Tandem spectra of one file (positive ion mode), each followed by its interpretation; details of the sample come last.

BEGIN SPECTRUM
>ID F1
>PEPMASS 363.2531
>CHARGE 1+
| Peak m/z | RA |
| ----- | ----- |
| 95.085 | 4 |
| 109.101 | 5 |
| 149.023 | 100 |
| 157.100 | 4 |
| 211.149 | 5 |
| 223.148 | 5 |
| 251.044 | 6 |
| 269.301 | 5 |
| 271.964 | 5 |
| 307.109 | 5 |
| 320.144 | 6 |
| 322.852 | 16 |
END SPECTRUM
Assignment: Tentatively Diheptyl phthalate, CCCCCCCOC(=O)c1ccccc1C(=O)OCCCCCCC or a related isomer (C22H34O4, [M+H]+). Class: Benzene and substituted derivatives. A better scan would help confirm this. Confidence 0.62. Elutes at 1457 s.
Fragment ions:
- m/z 149.023 C8H5O3+
- m/z 109.101 C8H13+
- m/z 95.085 C7H11+
Candidates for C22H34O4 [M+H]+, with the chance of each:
- Diheptyl phthalate, CCCCCCCOC(=O)c1ccccc1C(=O)OCCCCCCC 0.24
- Diisoheptyl phthalate, CC(C)CCCCOC(=O)c1ccccc1C(=O)OCCCCC(C)C 0.06
- other 0.70

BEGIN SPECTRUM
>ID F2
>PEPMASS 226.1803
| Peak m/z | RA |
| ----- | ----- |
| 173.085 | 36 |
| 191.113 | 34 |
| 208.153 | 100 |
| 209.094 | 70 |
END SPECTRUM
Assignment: Composition C13H24NO2+; not identified further. A better scan would help confirm this. Some main peaks are unassigned, so the spectrum may be mixed. Elutes at 1467 s.

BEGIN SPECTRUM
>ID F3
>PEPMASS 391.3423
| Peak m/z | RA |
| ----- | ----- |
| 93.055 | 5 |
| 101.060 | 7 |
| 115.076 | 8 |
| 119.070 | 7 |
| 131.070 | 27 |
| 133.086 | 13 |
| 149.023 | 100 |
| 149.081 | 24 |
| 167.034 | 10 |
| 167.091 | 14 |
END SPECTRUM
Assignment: Ion C22H47O5+, likely [M+H]+ of C22H46O5; structure open. Elutes at 1477 s.

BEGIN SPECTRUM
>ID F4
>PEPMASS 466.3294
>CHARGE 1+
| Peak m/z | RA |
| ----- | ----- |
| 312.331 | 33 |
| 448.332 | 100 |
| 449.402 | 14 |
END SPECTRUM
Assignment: Tentative composition C23H49NO6P+. Some main peaks are unassigned, so the spectrum may be mixed. Elutes at 1480 s.

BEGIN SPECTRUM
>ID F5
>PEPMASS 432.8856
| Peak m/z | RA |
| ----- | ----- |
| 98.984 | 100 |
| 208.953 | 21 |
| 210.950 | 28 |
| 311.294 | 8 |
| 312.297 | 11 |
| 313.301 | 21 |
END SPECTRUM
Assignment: Reads as inorganic or metal-containing ion. Confidence 0.80. Elutes at 1488 s.

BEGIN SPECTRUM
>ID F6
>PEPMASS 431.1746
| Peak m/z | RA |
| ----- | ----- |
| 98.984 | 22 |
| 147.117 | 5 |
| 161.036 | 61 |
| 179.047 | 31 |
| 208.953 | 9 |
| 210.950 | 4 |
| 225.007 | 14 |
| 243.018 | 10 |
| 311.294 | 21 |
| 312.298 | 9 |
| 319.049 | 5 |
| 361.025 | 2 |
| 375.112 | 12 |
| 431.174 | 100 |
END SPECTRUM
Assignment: Tentative composition C20H33O6P2+. Confidence 0.52. Elutes at 1511 s.
Fragment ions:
- m/z 431.174 C20H33O6P2+ precursor
- m/z 375.112 C16H25O6P2+
- m/z 319.049 C12H17O6P2+
- m/z 243.018 C6H13O6P2+
- m/z 225.007 C6H11O5P2+
- m/z 161.036 C6H10O3P+
- m/z 147.117 C11H15+
Candidates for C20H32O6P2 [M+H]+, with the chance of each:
- COP1OCC2(CO1)COP(Oc1ccc(C(C)(C)C)cc1C(C)(C)C)OC2 (in silico) 0.18
- other 0.82

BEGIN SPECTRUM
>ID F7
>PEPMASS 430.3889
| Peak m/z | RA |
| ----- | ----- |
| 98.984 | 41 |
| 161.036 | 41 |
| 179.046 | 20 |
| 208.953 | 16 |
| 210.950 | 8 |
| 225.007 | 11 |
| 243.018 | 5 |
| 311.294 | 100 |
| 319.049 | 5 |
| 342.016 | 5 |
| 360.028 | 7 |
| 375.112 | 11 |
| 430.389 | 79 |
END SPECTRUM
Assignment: Tentative composition C25H52NO4+. Elutes at 1511 s.

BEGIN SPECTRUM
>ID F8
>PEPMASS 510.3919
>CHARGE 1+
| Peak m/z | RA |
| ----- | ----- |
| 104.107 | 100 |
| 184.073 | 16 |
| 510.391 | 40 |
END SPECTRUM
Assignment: Probably LPC O-18:0, C26H56NO6P, as [M+H]+. Confidence 0.75. Elutes at 1517 s.
Fragment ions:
- m/z 510.391 C26H57NO6P+ precursor
- m/z 184.073 C5H15NO4P+
- m/z 104.107 C5H14NO+

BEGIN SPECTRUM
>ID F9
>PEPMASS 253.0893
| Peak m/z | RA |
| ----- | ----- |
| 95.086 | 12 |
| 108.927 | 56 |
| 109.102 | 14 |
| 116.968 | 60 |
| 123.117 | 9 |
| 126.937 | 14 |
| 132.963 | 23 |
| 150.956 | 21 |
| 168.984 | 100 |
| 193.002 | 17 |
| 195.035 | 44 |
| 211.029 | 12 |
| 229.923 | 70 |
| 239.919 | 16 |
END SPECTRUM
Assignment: Fragments with one fitting formula: 123.117 C9H15+, 109.102 C8H13+, 95.086 C7H11+. Formula: undetermined. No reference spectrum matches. Elutes at 1536 s.

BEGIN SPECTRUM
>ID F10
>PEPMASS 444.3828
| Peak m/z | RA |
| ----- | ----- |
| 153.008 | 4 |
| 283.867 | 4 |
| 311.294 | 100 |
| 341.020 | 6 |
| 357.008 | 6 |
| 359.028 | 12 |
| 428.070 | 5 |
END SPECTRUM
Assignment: Tentative composition C29H50NO2+. A better scan would help confirm this. Confidence 0.73. Elutes at 1539 s.
Fragment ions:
- m/z 311.294 C20H39O2+

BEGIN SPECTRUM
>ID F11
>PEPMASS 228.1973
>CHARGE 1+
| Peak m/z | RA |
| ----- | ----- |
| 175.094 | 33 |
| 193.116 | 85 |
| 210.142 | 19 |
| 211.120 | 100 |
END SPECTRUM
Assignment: Composition C13H26NO2+; not identified further. A better scan would help confirm this. Some main peaks are unassigned, so the spectrum may be mixed. Elutes at 1542 s.

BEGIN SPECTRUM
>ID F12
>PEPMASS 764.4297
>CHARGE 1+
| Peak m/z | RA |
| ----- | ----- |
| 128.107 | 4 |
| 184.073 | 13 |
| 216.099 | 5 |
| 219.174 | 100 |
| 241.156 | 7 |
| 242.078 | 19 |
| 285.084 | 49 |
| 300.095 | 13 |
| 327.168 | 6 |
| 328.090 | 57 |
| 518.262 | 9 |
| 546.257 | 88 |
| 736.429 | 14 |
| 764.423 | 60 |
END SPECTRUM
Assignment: Tentative composition C44H59N3NaO7+. Confidence 0.50. Elutes at 1544 s.
Fragment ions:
- m/z 764.423 C44H59N3NaO7+ precursor
- m/z 736.429 C43H59N3NaO6+
- m/z 328.090 C14H15N3NaO5+
- m/z 327.168 C17H24N2NaO3+
- m/z 300.095 C13H15N3NaO4+
- m/z 285.084 C13H14N2NaO4+
- m/z 242.078 C12H13NNaO3+
- m/z 241.156 C15H22NaO+
- m/z 219.174 C15H23O+
- m/z 184.073 C10H11NNaO+
- m/z 128.107 C7H14NO+

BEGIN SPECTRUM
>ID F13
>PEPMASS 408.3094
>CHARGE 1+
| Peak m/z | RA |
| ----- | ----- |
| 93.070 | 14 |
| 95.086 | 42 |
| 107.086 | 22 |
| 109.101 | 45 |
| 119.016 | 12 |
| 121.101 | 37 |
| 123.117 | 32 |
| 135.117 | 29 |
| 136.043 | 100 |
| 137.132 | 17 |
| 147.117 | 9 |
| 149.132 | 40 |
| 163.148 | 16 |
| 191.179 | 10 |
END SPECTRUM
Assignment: Tentative composition C24H42NO4+. A better scan would help confirm this. Confidence 0.59. Elutes at 1548 s.
Fragment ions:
- m/z 191.179 C14H23+
- m/z 163.148 C12H19+
- m/z 149.132 C11H17+
- m/z 147.117 C11H15+
- m/z 137.132 C10H17+
- m/z 135.117 C10H15+
- m/z 123.117 C9H15+
- m/z 121.101 C9H13+
- m/z 109.101 C8H13+
- m/z 107.086 C8H11+
- m/z 95.086 C7H11+
- m/z 93.070 C7H9+

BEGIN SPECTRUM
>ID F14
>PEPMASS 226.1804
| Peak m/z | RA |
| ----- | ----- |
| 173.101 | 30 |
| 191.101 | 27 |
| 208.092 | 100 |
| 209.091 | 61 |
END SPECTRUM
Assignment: Tentative composition C13H24NO2+. A better scan would help confirm this. Some main peaks are unassigned, so the spectrum may be mixed. Elutes at 1550 s.

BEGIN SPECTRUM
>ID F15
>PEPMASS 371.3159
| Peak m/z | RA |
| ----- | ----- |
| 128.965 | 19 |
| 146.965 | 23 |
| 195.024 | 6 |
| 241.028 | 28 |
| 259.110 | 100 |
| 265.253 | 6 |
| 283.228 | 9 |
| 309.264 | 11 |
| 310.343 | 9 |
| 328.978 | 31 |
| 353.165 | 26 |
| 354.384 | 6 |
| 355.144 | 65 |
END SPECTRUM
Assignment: Composition C22H43O4+; not identified further. A better scan would help confirm this. Some main peaks are unassigned, so the spectrum may be mixed. Elutes at 1559 s.

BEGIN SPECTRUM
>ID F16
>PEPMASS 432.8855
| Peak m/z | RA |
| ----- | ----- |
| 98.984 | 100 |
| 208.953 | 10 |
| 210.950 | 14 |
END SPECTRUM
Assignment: Reads as inorganic or metal-containing ion. Confidence 0.80. Elutes at 1560 s.

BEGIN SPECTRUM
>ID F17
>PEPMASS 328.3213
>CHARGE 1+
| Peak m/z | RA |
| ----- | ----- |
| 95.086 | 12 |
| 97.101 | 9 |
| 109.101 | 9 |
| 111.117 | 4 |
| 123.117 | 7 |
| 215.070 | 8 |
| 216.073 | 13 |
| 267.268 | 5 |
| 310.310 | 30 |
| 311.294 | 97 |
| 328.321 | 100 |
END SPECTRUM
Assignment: Tentatively NAE 18:0, CCCCCCCCCCCCCCCCCC(=O)NCCO or a related isomer (C20H41NO2, [M+H]+). Confidence 0.69. Elutes at 1564 s.
Fragment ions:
- m/z 328.321 C20H42NO2+ precursor
- m/z 311.294 C20H39O2+
- m/z 310.310 C20H40NO+
- m/z 267.268 C18H35O+
- m/z 123.117 C9H15+
- m/z 111.117 C8H15+
- m/z 109.101 C8H13+
- m/z 97.101 C7H13+
- m/z 95.086 C7H11+
Candidates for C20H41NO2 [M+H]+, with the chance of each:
- NAE 18:0, CCCCCCCCCCCCCCCCCC(=O)NCCO 0.69
- other 0.31

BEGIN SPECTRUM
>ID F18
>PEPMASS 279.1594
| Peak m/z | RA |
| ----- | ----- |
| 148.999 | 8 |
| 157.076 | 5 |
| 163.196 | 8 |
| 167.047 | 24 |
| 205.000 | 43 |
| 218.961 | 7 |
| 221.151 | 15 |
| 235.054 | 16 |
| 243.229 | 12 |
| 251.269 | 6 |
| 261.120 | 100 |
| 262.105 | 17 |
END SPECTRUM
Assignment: Composition C16H23O4+; not identified further. A better scan would help confirm this. Some main peaks are unassigned, so the spectrum may be mixed. Elutes at 1567 s.

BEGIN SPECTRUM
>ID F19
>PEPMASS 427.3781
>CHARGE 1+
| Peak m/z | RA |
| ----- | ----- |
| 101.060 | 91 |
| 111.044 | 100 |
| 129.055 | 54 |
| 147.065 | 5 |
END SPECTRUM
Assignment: Ion C26H51O4+, likely [M+H]+ of C26H50O4; structure open. Confidence 0.99. Elutes at 1568 s.
Fragment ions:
- m/z 147.065 C6H11O4+
- m/z 129.055 C6H9O3+
- m/z 111.044 C6H7O2+
- m/z 101.060 C5H9O2+
Candidates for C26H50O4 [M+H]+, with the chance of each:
- bis(8-methylnonyl) hexanedioate, CC(C)CCCCCCCOC(=O)CCCCC(=O)OCCCCCCCC(C)C 0.21
- didecyl hexanedioate, CCCCCCCCCCOC(=O)CCCCC(=O)OCCCCCCCCCC 0.08
- bis(5-methyl-2-propan-2-ylhexyl) hexanedioate, CC(C)CCC(COC(=O)CCCCC(=O)OCC(CCC(C)C)C(C)C)C(C)C 0.03
- other 0.68

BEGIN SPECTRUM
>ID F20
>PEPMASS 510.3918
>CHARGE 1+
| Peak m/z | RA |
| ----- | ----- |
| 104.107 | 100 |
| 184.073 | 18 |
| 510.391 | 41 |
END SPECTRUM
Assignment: Probably LPC O-18:0, C26H56NO6P, as [M+H]+. Confidence 0.75. Elutes at 1580 s.
Fragment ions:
- m/z 510.391 C26H57NO6P+ precursor
- m/z 184.073 C5H15NO4P+
- m/z 104.107 C5H14NO+

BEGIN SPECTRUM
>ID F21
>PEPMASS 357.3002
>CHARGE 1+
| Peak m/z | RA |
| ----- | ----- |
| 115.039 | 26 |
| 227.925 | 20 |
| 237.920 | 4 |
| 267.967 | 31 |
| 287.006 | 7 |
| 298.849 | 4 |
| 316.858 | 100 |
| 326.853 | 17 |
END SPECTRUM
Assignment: Tentative composition C21H41O4+. Some main peaks are unassigned, so the spectrum may be mixed. Elutes at 1598 s.

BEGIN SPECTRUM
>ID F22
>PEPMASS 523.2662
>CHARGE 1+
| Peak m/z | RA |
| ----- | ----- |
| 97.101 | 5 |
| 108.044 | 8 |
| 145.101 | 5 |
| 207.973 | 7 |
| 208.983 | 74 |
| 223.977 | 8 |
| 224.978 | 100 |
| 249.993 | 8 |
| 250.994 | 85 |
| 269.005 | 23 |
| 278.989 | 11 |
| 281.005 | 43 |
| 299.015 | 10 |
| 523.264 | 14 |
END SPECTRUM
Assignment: Fragments with one fitting formula: 145.101 C11H13+, 108.044 C6H6NO+. Formula: undetermined. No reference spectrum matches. Elutes at 1599 s.

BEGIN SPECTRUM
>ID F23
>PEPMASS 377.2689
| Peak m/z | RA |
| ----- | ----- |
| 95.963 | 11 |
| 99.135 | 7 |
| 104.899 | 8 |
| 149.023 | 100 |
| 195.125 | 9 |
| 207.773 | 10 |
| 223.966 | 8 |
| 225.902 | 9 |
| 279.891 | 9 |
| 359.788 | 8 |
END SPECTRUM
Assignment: Tentative composition C23H37O4+. A better scan would help confirm this. Confidence 0.69. Elutes at 1605 s.
Fragment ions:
- m/z 149.023 C8H5O3+
Candidates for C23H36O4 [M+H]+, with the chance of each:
- 2-(3,12-dimethyltridecan-4-yloxycarbonyl)benzoic acid, CCC(C)C(CCCCCCCC(C)C)OC(=O)c1ccccc1C(=O)O 0.06
- 2-O-decyl 1-O-pentyl benzene-1,2-dicarboxylate, CCCCCCCCCCOC(=O)c1ccccc1C(=O)OCCCCC 0.03
- 2-(2-methyltetradecan-5-yloxycarbonyl)benzoic acid, CCCCCCCCCC(CCC(C)C)OC(=O)c1ccccc1C(=O)O 0.03
- 2-(2,12-dimethyltridecan-4-yloxycarbonyl)benzoic acid, CC(C)CCCCCCCC(CC(C)C)OC(=O)c1ccccc1C(=O)O 0.03
- 2-(13-methyltetradecan-5-yloxycarbonyl)benzoic acid, CCCCC(CCCCCCCC(C)C)OC(=O)c1ccccc1C(=O)O 0.03
- other 0.82

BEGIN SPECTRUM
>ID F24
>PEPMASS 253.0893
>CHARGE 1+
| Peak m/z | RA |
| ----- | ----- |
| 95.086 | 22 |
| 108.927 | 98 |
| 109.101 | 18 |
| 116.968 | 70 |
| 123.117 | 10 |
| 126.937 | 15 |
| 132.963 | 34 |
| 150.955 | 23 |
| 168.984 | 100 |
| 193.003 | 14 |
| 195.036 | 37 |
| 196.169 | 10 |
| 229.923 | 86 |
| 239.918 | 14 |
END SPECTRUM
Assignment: Fragments with one fitting formula: 123.117 C9H15+, 109.101 C8H13+, 95.086 C7H11+. Formula: undetermined. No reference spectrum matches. Elutes at 1609 s.

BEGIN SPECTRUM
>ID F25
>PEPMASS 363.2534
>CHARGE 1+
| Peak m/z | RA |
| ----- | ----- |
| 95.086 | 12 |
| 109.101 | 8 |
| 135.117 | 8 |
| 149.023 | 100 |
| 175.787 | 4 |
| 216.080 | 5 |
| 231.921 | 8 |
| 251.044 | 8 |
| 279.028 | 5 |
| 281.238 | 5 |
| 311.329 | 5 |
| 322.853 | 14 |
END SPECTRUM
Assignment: Ion C22H35O4+, likely [M+H]+ of C22H34O4; structure open. Class: Benzene and substituted derivatives. Confidence 0.84. Elutes at 1616 s.
Fragment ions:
- m/z 149.023 C8H5O3+
- m/z 135.117 C10H15+
- m/z 109.101 C8H13+
- m/z 95.086 C7H11+
Candidates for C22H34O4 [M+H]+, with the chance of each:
- Diheptyl phthalate, CCCCCCCOC(=O)c1ccccc1C(=O)OCCCCCCC 0.14
- Diisoheptyl phthalate, CC(C)CCCCOC(=O)c1ccccc1C(=O)OCCCCC(C)C 0.08
- 2-(12-methyltridecoxycarbonyl)benzoic acid, CC(C)CCCCCCCCCCCOC(=O)c1ccccc1C(=O)O 0.03
- other 0.75

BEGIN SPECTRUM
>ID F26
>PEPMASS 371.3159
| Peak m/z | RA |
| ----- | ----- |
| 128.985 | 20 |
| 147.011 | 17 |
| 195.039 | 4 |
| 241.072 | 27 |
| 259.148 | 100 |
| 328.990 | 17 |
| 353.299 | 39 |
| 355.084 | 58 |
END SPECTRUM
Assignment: Composition C22H43O4+; not identified further. A better scan would help confirm this. Some main peaks are unassigned, so the spectrum may be mixed. Elutes at 1624 s.

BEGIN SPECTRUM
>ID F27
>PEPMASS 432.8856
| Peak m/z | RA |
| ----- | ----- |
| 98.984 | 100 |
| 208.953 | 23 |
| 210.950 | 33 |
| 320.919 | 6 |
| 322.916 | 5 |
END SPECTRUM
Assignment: Reads as inorganic or metal-containing ion. Confidence 0.80. Elutes at 1624 s.

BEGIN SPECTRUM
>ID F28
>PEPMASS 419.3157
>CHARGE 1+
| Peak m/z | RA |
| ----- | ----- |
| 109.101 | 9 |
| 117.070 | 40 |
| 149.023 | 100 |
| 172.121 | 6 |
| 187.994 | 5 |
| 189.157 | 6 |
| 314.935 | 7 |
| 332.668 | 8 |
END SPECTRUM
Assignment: Ion C26H43O4+, likely [M+H]+ of C26H42O4; structure open. Class: Benzene and substituted derivatives. Confidence 0.70. Elutes at 1625 s.
Fragment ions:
- m/z 149.023 C8H5O3+
- m/z 117.070 C9H9+
- m/z 109.101 C8H13+
Candidates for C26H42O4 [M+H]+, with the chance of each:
- Diisononyl phthalate, CC(C)CCCCCCOC(=O)c1ccccc1C(=O)OCCCCCCC(C)C 0.16
- Octyl decyl phthalate, CCCCCCCCCCOC(=O)c1ccccc1C(=O)OCCCCCCCC 0.05
- Dinonyl phthalate, CCCCCCCCCOC(=O)c1ccccc1C(=O)OCCCCCCCCC 0.03
- other 0.76

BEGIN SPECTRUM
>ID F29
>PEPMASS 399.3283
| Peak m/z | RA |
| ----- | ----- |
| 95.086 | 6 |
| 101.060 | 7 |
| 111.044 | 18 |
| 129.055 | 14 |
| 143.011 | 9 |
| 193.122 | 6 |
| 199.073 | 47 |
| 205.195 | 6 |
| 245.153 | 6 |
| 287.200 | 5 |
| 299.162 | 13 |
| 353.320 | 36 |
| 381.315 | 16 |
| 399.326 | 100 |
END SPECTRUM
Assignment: Tentative composition C27H43O2+. Confidence 0.76. Elutes at 1627 s.
Fragment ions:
- m/z 399.326 C27H43O2+ precursor
- m/z 381.315 C27H41O+
- m/z 353.320 C26H41+
- m/z 287.200 C19H27O2+
- m/z 245.153 C16H21O2+
- m/z 205.195 C15H25+
- m/z 193.122 C12H17O2+
- m/z 111.044 C6H7O2+
- m/z 101.060 C5H9O2+
- m/z 95.086 C7H11+

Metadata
Species: Homo sapiens
Instrument: LTQ Orbitrap Velos
Time: 7 h
Treatment: mock infection
Strain: Calu-3
Material: cultured lung cells, lipid extract
Extract: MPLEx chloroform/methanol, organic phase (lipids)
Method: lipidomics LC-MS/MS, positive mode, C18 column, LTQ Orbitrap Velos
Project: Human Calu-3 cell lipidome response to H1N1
